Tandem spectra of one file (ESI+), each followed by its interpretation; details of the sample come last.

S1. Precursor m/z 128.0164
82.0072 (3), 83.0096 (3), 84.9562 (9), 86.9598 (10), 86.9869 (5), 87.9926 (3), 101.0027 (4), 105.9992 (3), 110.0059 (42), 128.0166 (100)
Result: [M+H]+ of C5H5NOS; best candidate, uncertain: Pyrithione, On1ccccc1=S. This scan alone may not settle the call. Observed at 12 s.
Ranked candidates for C5H5NOS [M+H]+: Pyrithione, On1ccccc1=S (62%) | other (38%)
Peaks: 110.0059 C5H4NS+ (loss of H2O) | 128.0166 C5H6NOS+ (precursor)

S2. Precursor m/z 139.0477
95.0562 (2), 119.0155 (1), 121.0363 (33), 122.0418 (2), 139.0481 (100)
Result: The ion is C4H8N2NaO2+. This scan alone may not settle the call. Observed at 14 s.
Peaks: 95.0562 C3H8N2Na+ (loss of CO2) | 121.0363 C4H6N2NaO+ (loss of H2O) | 139.0481 C4H8N2NaO2+ (precursor)

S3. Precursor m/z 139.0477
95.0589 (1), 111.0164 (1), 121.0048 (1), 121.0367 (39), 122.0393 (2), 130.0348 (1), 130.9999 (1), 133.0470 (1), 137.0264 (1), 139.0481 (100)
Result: The ion is C4H8N2NaO2+. This scan alone may not settle the call. Observed at 15 s.
Peaks: 121.0367 C4H6N2NaO+ (loss of H2O) | 139.0481 C4H8N2NaO2+ (precursor)

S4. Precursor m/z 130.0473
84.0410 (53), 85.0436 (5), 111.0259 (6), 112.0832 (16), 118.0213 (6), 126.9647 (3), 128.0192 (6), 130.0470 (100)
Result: The ion is C3H9NNaO3+. This scan alone may not settle the call. Observed at 15 s.
Peaks: 84.0410 C2H7NNaO+ (loss of CH2O2) | 130.0470 C3H9NNaO3+ (precursor)

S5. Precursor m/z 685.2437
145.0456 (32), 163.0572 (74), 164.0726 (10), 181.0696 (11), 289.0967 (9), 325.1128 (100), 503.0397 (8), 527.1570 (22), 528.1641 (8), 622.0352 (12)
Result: Tentative composition C24H45O22+. Much of the strong signal is not assigned to this ion. Observed at 15 s.

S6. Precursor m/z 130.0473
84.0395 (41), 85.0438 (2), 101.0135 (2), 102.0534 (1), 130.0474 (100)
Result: The ion is C3H9NNaO3+. This scan alone may not settle the call. Observed at 19 s.

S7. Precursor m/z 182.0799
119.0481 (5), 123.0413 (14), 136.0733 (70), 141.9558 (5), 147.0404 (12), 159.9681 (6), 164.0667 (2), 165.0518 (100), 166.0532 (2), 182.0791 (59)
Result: Tentative composition C9H12NO3+. This scan alone may not settle the call. Observed at 20 s.

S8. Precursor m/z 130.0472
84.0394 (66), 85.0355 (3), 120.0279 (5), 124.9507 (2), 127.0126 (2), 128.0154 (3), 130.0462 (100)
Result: The ion is C3H9NNaO3+. This scan alone may not settle the call. Observed at 20 s.

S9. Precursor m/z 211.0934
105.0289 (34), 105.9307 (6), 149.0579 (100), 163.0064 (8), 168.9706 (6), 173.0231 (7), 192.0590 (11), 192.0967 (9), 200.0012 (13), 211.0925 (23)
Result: Tentative composition C9H16NaO4+. This scan alone may not settle the call. Observed at 29 s.

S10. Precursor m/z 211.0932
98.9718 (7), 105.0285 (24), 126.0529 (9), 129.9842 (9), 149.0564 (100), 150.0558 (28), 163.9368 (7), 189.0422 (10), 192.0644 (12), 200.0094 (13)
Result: Tentative composition C9H16NaO4+. This scan alone may not settle the call. Observed at 30 s.
Peaks: 149.0564 C7H10NaO2+ (loss of C2H6O2)

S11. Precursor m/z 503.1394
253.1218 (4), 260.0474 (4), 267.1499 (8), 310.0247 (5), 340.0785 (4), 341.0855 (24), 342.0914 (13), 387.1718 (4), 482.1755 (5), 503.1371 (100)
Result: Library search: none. Formula: undetermined. Losses from the precursor: C6H10O5 to 341.0855. Observed at 31 s.

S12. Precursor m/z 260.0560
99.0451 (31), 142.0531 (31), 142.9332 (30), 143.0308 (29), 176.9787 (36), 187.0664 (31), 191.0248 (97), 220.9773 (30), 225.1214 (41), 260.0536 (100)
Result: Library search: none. Formula: undetermined. Low-mass fragments fit 99.0451 C5H7O2+. Observed at 32 s.

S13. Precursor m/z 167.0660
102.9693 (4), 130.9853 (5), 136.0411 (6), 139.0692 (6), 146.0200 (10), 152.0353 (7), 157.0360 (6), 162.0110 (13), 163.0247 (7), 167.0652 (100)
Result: Tentative composition C4H11N2O5+. Another ion of the same compound would help confirm this. Observed at 44 s.

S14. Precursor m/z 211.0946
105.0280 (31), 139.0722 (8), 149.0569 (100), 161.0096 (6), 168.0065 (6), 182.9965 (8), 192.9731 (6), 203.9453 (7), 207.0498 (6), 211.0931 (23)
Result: The ion is C11H15O4+. This scan alone may not settle the call. Much of the strong signal is not assigned to this ion. Observed at 53 s.

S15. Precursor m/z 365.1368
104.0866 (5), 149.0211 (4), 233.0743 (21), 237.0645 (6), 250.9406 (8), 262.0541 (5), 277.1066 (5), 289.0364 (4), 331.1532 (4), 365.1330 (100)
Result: Tentative composition C20H22NaO5+. Another ion of the same compound would help confirm this. Observed at 61 s.

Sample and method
Organism or sample type: Homo sapiens
MS platform: maXis
Clinical group: healthy
Material: skin
Study: DrugMetabolism
Repository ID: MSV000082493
